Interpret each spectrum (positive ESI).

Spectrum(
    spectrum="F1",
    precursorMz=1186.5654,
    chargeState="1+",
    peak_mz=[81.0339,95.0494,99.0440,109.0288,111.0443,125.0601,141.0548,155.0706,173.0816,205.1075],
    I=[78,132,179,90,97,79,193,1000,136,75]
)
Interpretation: Likely formula C25H44O15 ([2M+NH4]+, ion C50H92NO30+). Another ion of the same compound would help confirm this. Observed at 6.0 min.
Peak formulas, by exact mass: 205.1075 C9H17O5+ | 173.0816 C8H13O4+ | 155.0706 C8H11O3+ | 141.0548 C7H9O3+ | 125.0601 C7H9O2+ | 111.0443 C6H7O2+ | 109.0288 C6H5O2+ | 99.0440 C5H7O2+ | 95.0494 C6H7O+ | 81.0339 C5H5O+

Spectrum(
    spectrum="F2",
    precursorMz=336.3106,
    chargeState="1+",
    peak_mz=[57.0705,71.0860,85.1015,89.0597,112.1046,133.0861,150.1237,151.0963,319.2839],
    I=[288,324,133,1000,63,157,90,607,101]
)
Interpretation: Likely Triethylene Glycol Monododecyl Ether, CCCCCCCCCCCCOCCOCCOCCO or a close isomer (C18H38O4, [M+NH4]+). Likely class: Organooxygen compounds. Observed at 6.4 min.
Possible structures for C18H38O4 [M+NH4]+ (probability): Triethylene Glycol Monododecyl Ether, CCCCCCCCCCCCOCCOCCOCCO, p=0.78 | 2-[2-[2-(10-methylundecoxy)ethoxy]ethoxy]ethanol, CC(C)CCCCCCCCCOCCOCCOCCO, p=0.03 | none of these, p=0.19
Peak formulas, by exact mass: 319.2839 C18H39O4+ (NH3 lost) | 151.0963 C6H15O4+ (C12H27N lost) | 85.1015 C6H13+ | 71.0860 C5H11+ | 57.0705 C4H9+

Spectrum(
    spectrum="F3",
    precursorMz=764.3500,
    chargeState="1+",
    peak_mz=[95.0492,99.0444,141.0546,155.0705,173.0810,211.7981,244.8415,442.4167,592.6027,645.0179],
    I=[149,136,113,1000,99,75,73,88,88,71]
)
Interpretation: Small ions: 155.0705 C8H11O3+, 99.0444 C5H7O2+, 95.0492 C6H7O+. Observed at 6.3 min.

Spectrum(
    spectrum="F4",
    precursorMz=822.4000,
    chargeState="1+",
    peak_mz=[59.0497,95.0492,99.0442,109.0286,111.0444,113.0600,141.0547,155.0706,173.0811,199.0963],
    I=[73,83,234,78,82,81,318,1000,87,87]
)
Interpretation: Small ions: 155.0706 C8H11O3+, 141.0547 C7H9O3+, 113.0600 C6H9O2+, 111.0444 C6H7O2+, 109.0286 C6H5O2+, 99.0442 C5H7O2+, 95.0492 C6H7O+, 59.0497 C3H7O+. Observed at 6.1 min.

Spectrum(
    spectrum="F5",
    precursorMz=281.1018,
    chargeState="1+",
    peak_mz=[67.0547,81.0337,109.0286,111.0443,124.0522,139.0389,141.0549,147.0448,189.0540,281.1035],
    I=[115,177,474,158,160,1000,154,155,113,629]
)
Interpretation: Ion formula probably C14H17O6+. Observed at 6.3 min.
Peak formulas, by exact mass: 281.1035 C14H17O6+ precursor | 189.0540 C11H9O3+ (C3H8O3 lost) | 147.0448 C9H7O2+ (C5H10O4 lost) | 141.0549 C7H9O3+ (C7H8O3 lost) | 139.0389 C7H7O3+ (C7H10O3 lost) | 124.0522 C7H8O2+• | 111.0443 C6H7O2+ (C8H10O4 lost) | 109.0286 C6H5O2+ (C8H12O4 lost) | 81.0337 C5H5O+ | 67.0547 C5H7+

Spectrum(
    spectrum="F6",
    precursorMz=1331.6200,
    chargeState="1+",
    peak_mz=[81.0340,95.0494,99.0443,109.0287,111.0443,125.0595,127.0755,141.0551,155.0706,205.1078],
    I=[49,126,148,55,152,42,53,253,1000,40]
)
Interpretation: Small ions: 155.0706 C8H11O3+, 141.0551 C7H9O3+, 127.0755 C7H11O2+, 111.0443 C6H7O2+, 109.0287 C6H5O2+, 99.0443 C5H7O2+, 95.0494 C6H7O+. Observed at 5.7 min.

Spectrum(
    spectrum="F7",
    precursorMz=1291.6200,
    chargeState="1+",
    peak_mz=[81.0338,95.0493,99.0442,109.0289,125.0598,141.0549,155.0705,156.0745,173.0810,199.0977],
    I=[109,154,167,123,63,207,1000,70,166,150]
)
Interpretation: Small ions: 155.0705 C8H11O3+, 141.0549 C7H9O3+, 125.0598 C7H9O2+, 109.0289 C6H5O2+, 99.0442 C5H7O2+, 95.0493 C6H7O+, 81.0338 C5H5O+. Observed at 5.8 min.

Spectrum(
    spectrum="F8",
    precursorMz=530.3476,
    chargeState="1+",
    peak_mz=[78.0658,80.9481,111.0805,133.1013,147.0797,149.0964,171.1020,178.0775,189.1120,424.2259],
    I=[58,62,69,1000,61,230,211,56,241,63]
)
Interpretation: Likely formula C31H44O6 ([M+NH4]+, ion C31H48NO6+). Likely class: Benzene and substituted derivatives. Observed at 7.4 min.
Peak formulas, by exact mass: 189.1120 C9H17O4+ | 171.1020 C9H15O3+ | 149.0964 C10H13O+ | 133.1013 C10H13+ | 111.0805 C7H11O+

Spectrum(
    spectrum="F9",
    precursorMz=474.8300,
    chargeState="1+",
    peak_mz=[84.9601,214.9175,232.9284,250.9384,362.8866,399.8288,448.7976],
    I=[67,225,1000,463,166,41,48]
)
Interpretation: Likely inorganic or metal-containing ion. Observed at 12.0 min.

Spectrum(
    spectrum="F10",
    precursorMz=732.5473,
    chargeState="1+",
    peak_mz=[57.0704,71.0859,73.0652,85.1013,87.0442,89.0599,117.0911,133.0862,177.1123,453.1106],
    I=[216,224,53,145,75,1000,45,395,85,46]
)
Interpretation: [M+NH4]+ of C36H74O13; a weak lead is CCCCCCCCCCCCOCCOCCOCCOCCOCCOCCOCCOCCOCCOCCOCCOCCO or something close to it. Likely class: Organooxygen compounds. Observed at 6.7 min.
Possible structures for C36H74O13 [M+NH4]+ (probability): CCCCCCCCCCCCOCCOCCOCCOCCOCCOCCOCCOCCOCCOCCOCCOCCO, p=0.56 | none of these, p=0.44
Peak formulas, by exact mass: 177.1123 C8H17O4+ | 133.0862 C6H13O3+ | 117.0911 C6H13O2+ | 89.0599 C4H9O2+ | 87.0442 C4H7O2+ | 85.1013 C6H13+ | 73.0652 C4H9O+ | 71.0859 C5H11+ | 57.0704 C4H9+

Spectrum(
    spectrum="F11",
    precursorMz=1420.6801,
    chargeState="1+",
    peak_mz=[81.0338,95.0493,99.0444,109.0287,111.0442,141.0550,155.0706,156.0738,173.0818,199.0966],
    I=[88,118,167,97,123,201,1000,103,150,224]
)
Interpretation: Small ions: 155.0706 C8H11O3+, 141.0550 C7H9O3+, 111.0442 C6H7O2+, 109.0287 C6H5O2+, 99.0444 C5H7O2+, 95.0493 C6H7O+, 81.0338 C5H5O+. Observed at 5.8 min.

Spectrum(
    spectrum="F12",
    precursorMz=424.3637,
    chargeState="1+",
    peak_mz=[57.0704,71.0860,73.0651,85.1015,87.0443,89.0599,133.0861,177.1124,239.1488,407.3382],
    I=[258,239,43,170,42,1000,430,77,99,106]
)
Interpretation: [M+NH4]+ of C22H46O6; a weak lead is Laureth-5, CCCCCCCCCCCCOCCOCCOCCOCCOCCO or something close to it. Likely class: Organooxygen compounds. Observed at 6.5 min.
Possible structures for C22H46O6 [M+NH4]+ (probability): Laureth-5, CCCCCCCCCCCCOCCOCCOCCOCCOCCO, p=0.69 | CCCCCC(C)CCCCCOCCOCCOCCOCCOCCO, p=0.07 | CCCCCCCCC(C)CCOCCOCCOCCOCCOCCO, p=0.06 | CCCCCCC(C)CCCCOCCOCCOCCOCCOCCO, p=0.03 | none of these, p=0.15
Peak formulas, by exact mass: 407.3382 C22H47O6+ (NH3 lost) | 239.1488 C10H23O6+ (C12H27N lost) | 87.0443 C4H7O2+ | 85.1015 C6H13+ | 73.0651 C4H9O+ | 71.0860 C5H11+ | 57.0704 C4H9+

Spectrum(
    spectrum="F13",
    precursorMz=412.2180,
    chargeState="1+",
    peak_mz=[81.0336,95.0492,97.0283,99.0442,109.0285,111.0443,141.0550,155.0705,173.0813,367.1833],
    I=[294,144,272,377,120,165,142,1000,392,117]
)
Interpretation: Likely formula C17H30O10 ([M+NH4]+, ion C17H34NO10+). Observed at 6.2 min.
Peak formulas, by exact mass: 173.0813 C8H13O4+ | 155.0705 C8H11O3+ | 141.0550 C7H9O3+ | 111.0443 C6H7O2+ | 109.0285 C6H5O2+ | 99.0442 C5H7O2+ | 97.0283 C5H5O2+ | 95.0492 C6H7O+ | 81.0336 C5H5O+

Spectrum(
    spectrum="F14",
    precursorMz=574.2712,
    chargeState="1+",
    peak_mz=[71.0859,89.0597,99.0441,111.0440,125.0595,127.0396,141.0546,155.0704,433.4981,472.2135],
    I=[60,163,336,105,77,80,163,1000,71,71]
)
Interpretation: Likely formula C23H40O15 ([M+NH4]+, ion C23H44NO15+). Observed at 6.3 min.
Peak formulas, by exact mass: 155.0704 C8H11O3+ | 141.0546 C7H9O3+ | 127.0396 C6H7O3+ | 125.0595 C7H9O2+ | 111.0440 C6H7O2+ | 99.0441 C5H7O2+ | 89.0597 C4H9O2+ | 71.0859 C5H11+

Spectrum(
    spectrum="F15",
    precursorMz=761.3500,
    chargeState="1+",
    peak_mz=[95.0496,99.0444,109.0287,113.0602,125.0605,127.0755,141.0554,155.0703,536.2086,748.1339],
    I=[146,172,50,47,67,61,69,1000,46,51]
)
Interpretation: Small ions: 155.0703 C8H11O3+, 141.0554 C7H9O3+, 127.0755 C7H11O2+, 125.0605 C7H9O2+, 99.0444 C5H7O2+, 95.0496 C6H7O+. Observed at 6.1 min.

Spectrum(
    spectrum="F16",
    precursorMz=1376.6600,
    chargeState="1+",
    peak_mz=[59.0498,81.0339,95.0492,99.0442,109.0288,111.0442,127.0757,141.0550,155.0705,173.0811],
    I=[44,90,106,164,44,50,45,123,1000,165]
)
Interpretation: Small ions: 155.0705 C8H11O3+, 141.0550 C7H9O3+, 111.0442 C6H7O2+, 99.0442 C5H7O2+, 95.0492 C6H7O+, 81.0339 C5H5O+. Observed at 5.9 min.

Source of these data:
Organism or sample type: Homo sapiens
MS platform: Q Exactive
Study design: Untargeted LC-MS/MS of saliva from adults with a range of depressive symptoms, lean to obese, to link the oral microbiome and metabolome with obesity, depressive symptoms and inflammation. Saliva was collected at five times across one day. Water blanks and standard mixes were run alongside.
Sample: material: saliva; extract: 80% methanol; time: 19:00 h
Title: SEED - Saliva Dataset
